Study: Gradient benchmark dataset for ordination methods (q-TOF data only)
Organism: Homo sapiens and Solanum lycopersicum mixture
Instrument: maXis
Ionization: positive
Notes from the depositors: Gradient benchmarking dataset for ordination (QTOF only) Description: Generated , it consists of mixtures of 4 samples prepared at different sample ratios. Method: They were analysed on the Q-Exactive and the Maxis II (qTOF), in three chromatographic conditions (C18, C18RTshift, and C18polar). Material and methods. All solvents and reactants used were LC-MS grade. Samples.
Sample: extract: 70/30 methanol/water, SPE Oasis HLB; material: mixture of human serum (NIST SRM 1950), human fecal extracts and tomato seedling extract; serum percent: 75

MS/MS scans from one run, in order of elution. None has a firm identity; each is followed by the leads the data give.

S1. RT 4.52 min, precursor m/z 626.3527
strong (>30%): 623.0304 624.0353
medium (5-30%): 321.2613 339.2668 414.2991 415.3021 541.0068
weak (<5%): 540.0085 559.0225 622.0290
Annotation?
Likely formula C32H51NO11 ([M+H]+, ion C32H52NO11+). Some main peaks are unassigned, so the spectrum may be mixed.

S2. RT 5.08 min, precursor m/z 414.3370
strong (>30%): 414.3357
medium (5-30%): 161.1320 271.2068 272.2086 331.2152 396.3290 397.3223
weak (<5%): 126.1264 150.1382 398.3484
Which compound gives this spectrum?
Tentative composition C27H44NO2+. May be an in-source fragment.

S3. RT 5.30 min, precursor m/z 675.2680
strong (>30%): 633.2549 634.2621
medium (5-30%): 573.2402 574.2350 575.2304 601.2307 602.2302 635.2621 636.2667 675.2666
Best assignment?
Neutral losses: C2H2O to 633.2549.

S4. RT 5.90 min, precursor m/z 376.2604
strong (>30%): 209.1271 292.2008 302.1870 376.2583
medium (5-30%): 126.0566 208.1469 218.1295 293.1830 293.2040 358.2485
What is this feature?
Likely formula C21H33N3O3 ([M+H]+, ion C21H34N3O3+). This scan alone may not settle the call. Estimated probability 0.77.
Assigned peaks: 208.1469: C13H20O2+•; 218.1295: C12H16N3O+ (C9H18O2 lost); 292.2008: C16H26N3O2+ (C5H8O lost); 302.1870: C17H24N3O2+ (C4H10O lost); 358.2485: C21H32N3O2+ (H2O lost); 376.2583: C21H34N3O3+ precursor
Chance of each structure for C21H33N3O3 [M+H]+: CC(C)(C)C(=O)Nc1cc(NC(=O)C(C)(C)C)cc(NC(=O)C(C)(C)C)c1: 0.36; N-[3,5-bis(2-methylbutanoylamino)phenyl]-2-methylbutanamide, CCC(C)C(=O)Nc1cc(NC(=O)C(C)CC)cc(NC(=O)C(C)CC)c1: 0.03; none of these: 0.61

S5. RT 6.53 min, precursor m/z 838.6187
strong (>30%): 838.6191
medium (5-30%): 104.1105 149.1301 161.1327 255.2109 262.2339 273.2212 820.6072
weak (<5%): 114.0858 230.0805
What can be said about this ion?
Neutral losses: H2O to 820.6072. Small ions: 161.1327 C12H17+.

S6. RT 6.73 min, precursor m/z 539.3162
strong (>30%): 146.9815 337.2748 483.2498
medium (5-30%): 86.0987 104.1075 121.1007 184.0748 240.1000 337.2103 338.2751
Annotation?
Small ions: 121.1007 C9H13+, 104.1075 C5H14NO+.

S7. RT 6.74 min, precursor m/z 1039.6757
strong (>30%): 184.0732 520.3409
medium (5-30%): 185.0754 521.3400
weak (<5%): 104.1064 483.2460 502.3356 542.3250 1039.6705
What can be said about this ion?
Tentative composition C52H101N2O14P2+. Estimated probability 0.84.
Assigned peaks: 104.1064: C5H14NO+; 184.0732: C5H15NO4P+; 1039.6705: C52H101N2O14P2+ precursor

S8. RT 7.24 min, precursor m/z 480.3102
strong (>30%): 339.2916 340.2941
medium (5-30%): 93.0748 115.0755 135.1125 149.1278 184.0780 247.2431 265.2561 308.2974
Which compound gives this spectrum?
Ion formula C23H47NO7P+; adduct and structure open. This scan alone may not settle the call.

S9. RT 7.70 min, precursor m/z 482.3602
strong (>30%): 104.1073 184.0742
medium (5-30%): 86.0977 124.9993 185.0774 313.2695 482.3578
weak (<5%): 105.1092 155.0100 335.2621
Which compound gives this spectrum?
A weak lead: LPC O-16:0, C24H52NO6P, [M+H]+. Estimated probability 0.63.
Assigned peaks: 104.1073: C5H14NO+; 124.9993: C2H6O4P+; 184.0742: C5H15NO4P+; 482.3578: C24H53NO6P+ precursor

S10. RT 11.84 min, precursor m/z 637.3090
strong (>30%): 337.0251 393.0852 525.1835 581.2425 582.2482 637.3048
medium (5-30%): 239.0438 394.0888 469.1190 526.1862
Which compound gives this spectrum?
Tentative composition C33H51O8P2+. Estimated probability 0.58.
Assigned peaks: 239.0438: C4H17O7P2+; 393.0852: C15H23O8P2+; 469.1190: C21H27O8P2+ (C12H24 lost); 525.1835: C25H35O8P2+ (C8H16 lost); 581.2425: C29H43O8P2+ (C4H8 lost); 637.3048: C33H51O8P2+ precursor
Chance of each structure for C33H50O8P2 [M+H]+: CC(C)(C)c1ccc(OP2(=O)OCC3(CO2)COP(=O)(Oc2ccc(C(C)(C)C)cc2C(C)(C)C)OC3)c(C(C)(C)C)c1: 0.47; none of these: 0.53

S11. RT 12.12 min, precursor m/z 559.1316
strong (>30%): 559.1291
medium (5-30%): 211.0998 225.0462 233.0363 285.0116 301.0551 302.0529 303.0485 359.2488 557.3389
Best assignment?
Reads as siloxane background ion. This scan alone may not settle the call. Estimated probability 0.93.

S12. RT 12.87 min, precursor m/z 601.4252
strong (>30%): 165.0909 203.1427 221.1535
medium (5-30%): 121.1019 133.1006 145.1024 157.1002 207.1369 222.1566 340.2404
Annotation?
Ion formula C40H57O4+; adduct and structure open. This scan alone may not settle the call. Estimated probability 0.94.
Assigned peaks: 121.1019: C9H13+; 133.1006: C10H13+; 165.0909: C10H13O2+; 203.1427: C14H19O+; 221.1535: C14H21O2+; 340.2404: C23H32O2+•

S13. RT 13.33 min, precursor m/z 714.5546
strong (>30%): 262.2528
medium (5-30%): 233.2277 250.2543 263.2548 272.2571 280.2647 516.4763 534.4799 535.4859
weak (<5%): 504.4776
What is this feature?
Likely formula C40H75NO9 ([M+H]+, ion C40H76NO9+). Class: Sphingolipids. Estimated probability 0.97.
Assigned peaks: 233.2277: C17H29+; 250.2543: C17H32N+; 262.2528: C18H32N+; 280.2647: C18H34NO+; 504.4776: C33H62NO2+; 516.4763: C34H62NO2+ (C6H14O7 lost); 535.4859: C38H63O+ (C2H13NO8 lost)

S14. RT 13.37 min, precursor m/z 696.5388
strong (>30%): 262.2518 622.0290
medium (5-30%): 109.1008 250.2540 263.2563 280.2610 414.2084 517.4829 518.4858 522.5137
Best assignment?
A weak lead: HexCer 34:3;O2, C40H73NO8, [M+H]+. This scan alone may not settle the call. Estimated probability 0.58.
Assigned peaks: 109.1008: C8H13+; 250.2540: C17H32N+; 262.2518: C18H32N+; 517.4829: C31H65O5+ (C9H9NO3 lost)

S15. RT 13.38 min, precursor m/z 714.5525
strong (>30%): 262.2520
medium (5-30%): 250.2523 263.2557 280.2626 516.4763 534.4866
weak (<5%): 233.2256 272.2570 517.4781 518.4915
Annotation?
Likely formula C40H75NO9 ([M+H]+, ion C40H76NO9+). Estimated probability 0.99.
Assigned peaks: 250.2523: C17H32N+; 262.2520: C18H32N+; 280.2626: C18H34NO+; 516.4763: C34H62NO2+ (C6H14O7 lost); 518.4915: C34H64NO2+ (C6H12O7 lost); 534.4866: C34H64NO3+ (C6H12O6 lost)

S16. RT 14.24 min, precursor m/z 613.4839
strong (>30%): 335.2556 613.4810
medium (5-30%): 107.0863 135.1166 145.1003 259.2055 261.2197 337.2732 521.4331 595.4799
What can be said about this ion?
Ion formula C39H65O5+; adduct and structure open. This scan alone may not settle the call.

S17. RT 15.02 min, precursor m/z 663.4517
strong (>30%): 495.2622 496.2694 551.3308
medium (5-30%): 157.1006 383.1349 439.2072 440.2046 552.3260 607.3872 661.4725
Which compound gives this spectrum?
Neutral losses: C4H8 to 607.3872. Small ions: 157.1006 C12H13+.

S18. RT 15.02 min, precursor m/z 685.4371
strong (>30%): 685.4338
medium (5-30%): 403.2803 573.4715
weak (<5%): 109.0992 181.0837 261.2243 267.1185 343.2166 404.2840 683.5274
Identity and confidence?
Tentative composition C42H63NaO4P+. This ion alone may not settle the call.

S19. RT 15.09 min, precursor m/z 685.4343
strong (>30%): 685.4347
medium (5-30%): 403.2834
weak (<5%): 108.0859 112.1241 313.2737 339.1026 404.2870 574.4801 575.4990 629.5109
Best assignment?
Ion formula C42H63NaO4P+; adduct and structure open. This ion alone may not settle the call.

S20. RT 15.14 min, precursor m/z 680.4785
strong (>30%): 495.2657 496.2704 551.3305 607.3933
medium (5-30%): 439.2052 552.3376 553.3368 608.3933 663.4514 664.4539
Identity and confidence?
Likely Tris(2,4-di-tert-butylphenyl)phosphate, CC(C)(C)c1ccc(OP(=O)(Oc2ccc(C(C)(C)C)cc2C(C)(C)C)Oc2ccc(C(C)(C)C)cc2C(C)(C)C)c(C(C)(C)C)c1 (C42H63O4P, [M+NH4]+). Estimated probability 0.79.
Assigned peaks: 439.2052: C26H32O4P+; 495.2657: C30H40O4P+ (C12H27N lost); 551.3305: C34H48O4P+ (C8H19N lost); 552.3376: C34H49O4P+•; 607.3933: C38H56O4P+ (C4H11N lost); 663.4514: C42H64O4P+ (NH3 lost)
Chance of each structure for C42H63O4P [M+NH4]+: Tris(2,4-di-tert-butylphenyl)phosphate, CC(C)(C)c1ccc(OP(=O)(Oc2ccc(C(C)(C)C)cc2C(C)(C)C)Oc2ccc(C(C)(C)C)cc2C(C)(C)C)c(C(C)(C)C)c1: 0.79; none of these: 0.21

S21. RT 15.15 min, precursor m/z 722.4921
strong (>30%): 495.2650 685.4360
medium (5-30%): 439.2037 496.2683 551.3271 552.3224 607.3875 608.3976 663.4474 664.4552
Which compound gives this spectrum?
Unknown.

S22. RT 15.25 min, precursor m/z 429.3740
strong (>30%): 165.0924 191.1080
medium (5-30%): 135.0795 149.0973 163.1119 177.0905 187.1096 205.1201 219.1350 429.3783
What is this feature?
Ion formula C29H49O2+; adduct and structure open. This scan alone may not settle the call.
